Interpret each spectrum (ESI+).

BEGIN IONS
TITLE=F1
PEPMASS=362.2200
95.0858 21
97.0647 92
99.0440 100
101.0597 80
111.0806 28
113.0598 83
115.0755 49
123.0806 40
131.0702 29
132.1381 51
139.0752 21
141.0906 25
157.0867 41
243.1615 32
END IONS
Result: By mass alone: 157.0867 C8H13O3+, 132.1381 C7H18NO+, 123.0806 C8H11O+, 115.0755 C6H11O2+, 113.0598 C6H9O2+, 111.0806 C7H11O+, 95.0858 C7H11+. Formula: undetermined. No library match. Eluted at 11.3 min.

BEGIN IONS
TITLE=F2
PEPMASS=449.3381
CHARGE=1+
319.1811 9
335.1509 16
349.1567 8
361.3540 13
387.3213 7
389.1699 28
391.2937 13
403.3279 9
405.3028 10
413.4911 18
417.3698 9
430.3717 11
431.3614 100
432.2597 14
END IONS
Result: Ion formula probably C26H45N2O4+. A better scan would help confirm this. Some main peaks are unassigned, so the spectrum may be mixed. Eluted at 11.3 min.

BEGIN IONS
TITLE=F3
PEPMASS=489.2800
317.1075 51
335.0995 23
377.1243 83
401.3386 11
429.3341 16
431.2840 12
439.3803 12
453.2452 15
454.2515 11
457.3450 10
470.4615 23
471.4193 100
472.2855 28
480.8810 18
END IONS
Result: Ion formula probably C26H42NaO7+. A better scan would help confirm this. Some main peaks are unassigned, so the spectrum may be mixed. Eluted at 11.4 min.

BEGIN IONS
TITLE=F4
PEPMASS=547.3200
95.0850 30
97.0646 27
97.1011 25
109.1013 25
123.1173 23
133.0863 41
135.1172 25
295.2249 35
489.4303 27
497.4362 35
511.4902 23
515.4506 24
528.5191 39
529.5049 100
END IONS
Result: By mass alone: 135.1172 C10H15+, 133.0863 C6H13O3+, 123.1173 C9H15+, 109.1013 C8H13+, 97.1011 C7H13+, 95.0850 C7H11+. Formula: undetermined. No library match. Eluted at 11.4 min.

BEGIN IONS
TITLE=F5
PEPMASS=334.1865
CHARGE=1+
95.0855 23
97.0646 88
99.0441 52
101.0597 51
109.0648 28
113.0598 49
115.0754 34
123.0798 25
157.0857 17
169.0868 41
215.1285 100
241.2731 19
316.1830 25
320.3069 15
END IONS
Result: Tentative formulas, best first: C15H28NO7+ (score 0.78, explains 75%). Assuming C15H28NO7+: fragment formulas: 215.1285 C11H19O4+, 169.0868 C9H13O3+, 157.0857 C8H13O3+, 123.0798 C8H11O+, 115.0754 C6H11O2+, 113.0598 C6H9O2+, 109.0648 C7H9O+, 101.0597 C5H9O2+, 99.0441 C5H7O2+, 97.0646 C6H9O+, 95.0855 C7H11+. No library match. Eluted at 11.5 min.

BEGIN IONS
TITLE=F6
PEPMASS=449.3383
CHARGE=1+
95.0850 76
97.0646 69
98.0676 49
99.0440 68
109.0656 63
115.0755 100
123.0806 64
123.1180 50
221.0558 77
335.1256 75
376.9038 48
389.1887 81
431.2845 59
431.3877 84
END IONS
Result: Ion formula probably C26H45N2O4+. A better scan would help confirm this. Eluted at 11.5 min.

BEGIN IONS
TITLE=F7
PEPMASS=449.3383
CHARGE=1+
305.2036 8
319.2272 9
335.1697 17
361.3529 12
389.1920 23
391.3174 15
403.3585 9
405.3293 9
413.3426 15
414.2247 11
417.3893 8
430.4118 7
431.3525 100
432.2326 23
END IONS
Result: Ion formula probably C26H45N2O4+. A better scan would help confirm this. Some main peaks are unassigned, so the spectrum may be mixed. Eluted at 11.5 min.

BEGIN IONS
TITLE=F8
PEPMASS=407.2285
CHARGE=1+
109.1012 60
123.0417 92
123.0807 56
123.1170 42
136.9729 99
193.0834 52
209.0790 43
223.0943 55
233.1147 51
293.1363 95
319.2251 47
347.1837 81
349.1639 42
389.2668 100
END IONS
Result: Ion formula probably C20H39O4S2+. A better scan would help confirm this. Eluted at 11.5 min.

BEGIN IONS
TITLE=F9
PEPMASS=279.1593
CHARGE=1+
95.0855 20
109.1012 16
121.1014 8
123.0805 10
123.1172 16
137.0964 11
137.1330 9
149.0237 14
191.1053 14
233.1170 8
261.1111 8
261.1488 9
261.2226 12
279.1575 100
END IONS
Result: C16H23O4+; most likely C16H22O4 as [M+H]+. No structure assigned. Likely class: Benzene and substituted derivatives. A better scan would help confirm this. (p = 0.93). Eluted at 11.5 min.
Chance of each structure for C16H22O4 [M+H]+: 0.30 Dibutyl phthalate, CCCCOC(=O)c1ccccc1C(=O)OCCCC; 0.06 Diisobutyl phthalate, CC(C)COC(=O)c1ccccc1C(=O)OCC(C)C; 0.05 MEHP, CCCCC(CC)COC(=O)c1ccccc1C(=O)O; 0.04 Octyl hydrogen phthalate, CCCCCCCCOC(=O)c1ccccc1C(=O)O; 0.55 none of these
Peak formulas, by exact mass: 95.0855 C7H11+ loss of C9H12O4; 109.1012 C8H13+ loss of C8H10O4; 121.1014 C9H13+ loss of C7H10O4; 123.0805 C8H11O+ loss of C8H12O3; 123.1172 C9H15+ loss of C7H8O4; 137.0964 C9H13O+ loss of C7H10O3; 137.1330 C10H17+ loss of C6H6O4; 149.0237 C8H5O3+ loss of C8H18O; 233.1170 C14H17O3+ loss of C2H6O; 261.1488 C16H21O3+ loss of H2O; 279.1575 C16H23O4+ precursor

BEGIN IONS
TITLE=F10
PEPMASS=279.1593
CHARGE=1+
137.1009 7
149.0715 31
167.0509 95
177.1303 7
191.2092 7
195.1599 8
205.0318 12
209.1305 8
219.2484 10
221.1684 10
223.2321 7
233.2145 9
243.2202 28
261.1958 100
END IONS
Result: Ion formula C16H23O4+; adduct and structure open. A better scan would help confirm this. Some main peaks are unassigned, so the spectrum may be mixed. Eluted at 11.6 min.

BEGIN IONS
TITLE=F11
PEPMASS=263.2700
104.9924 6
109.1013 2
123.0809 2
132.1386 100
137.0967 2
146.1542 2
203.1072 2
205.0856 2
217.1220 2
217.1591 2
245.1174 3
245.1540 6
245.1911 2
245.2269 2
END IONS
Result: Ion formula probably C14H35N2O2+. (p = 0.74). Eluted at 11.6 min.
Peak formulas, by exact mass: 132.1386 C7H18NO+ loss of C7H17NO

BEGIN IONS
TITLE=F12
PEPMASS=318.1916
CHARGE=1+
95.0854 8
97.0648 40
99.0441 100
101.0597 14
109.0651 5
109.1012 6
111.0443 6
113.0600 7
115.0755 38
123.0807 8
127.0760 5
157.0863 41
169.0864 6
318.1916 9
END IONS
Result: C15H28NO6+; most likely C15H24O6 as [M+NH4]+. No structure assigned. (p = 0.87). Eluted at 11.6 min.
Chance of each structure for C15H24O6 [M+NH4]+: 0.11 CC=COC1C(C2COC(C)(C)O2)OC2OC(C)(C)OC21; 0.89 none of these
Peak formulas, by exact mass: 95.0854 C7H11+; 97.0648 C6H9O+; 99.0441 C5H7O2+; 101.0597 C5H9O2+; 109.0651 C7H9O+; 109.1012 C8H13+; 111.0443 C6H7O2+; 113.0600 C6H9O2+; 115.0755 C6H11O2+; 123.0807 C8H11O+ loss of C7H17NO5; 127.0760 C7H11O2+ loss of C8H17NO4; 157.0863 C8H13O3+ loss of C7H15NO3; 169.0864 C9H13O3+ loss of C6H15NO3; 318.1916 C15H28NO6+ precursor

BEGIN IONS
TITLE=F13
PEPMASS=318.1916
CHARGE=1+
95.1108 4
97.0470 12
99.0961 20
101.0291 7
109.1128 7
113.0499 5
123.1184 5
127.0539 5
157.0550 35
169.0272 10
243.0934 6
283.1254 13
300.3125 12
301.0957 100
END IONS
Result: Ion formula C15H28NO6+; adduct and structure open. A better scan would help confirm this. Some main peaks are unassigned, so the spectrum may be mixed. Eluted at 11.6 min.

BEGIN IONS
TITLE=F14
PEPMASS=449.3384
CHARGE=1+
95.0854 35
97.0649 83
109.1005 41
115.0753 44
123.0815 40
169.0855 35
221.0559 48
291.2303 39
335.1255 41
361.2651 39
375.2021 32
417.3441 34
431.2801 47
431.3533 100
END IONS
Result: Ion formula probably C26H45N2O4+. A better scan would help confirm this. Eluted at 11.7 min.

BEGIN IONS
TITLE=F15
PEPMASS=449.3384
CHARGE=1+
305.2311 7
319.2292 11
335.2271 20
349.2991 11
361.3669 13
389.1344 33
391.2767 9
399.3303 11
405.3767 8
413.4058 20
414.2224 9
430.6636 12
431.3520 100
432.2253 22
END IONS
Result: Ion formula probably C26H45N2O4+. A better scan would help confirm this. Some main peaks are unassigned, so the spectrum may be mixed. Eluted at 11.7 min.

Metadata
Organism or sample type: Homo sapiens
Mass spectrometer: LTQ Velos ETD
Clinical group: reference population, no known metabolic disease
Method: LC-MS/MS lipidomics positive mode
Material: blood plasma
Data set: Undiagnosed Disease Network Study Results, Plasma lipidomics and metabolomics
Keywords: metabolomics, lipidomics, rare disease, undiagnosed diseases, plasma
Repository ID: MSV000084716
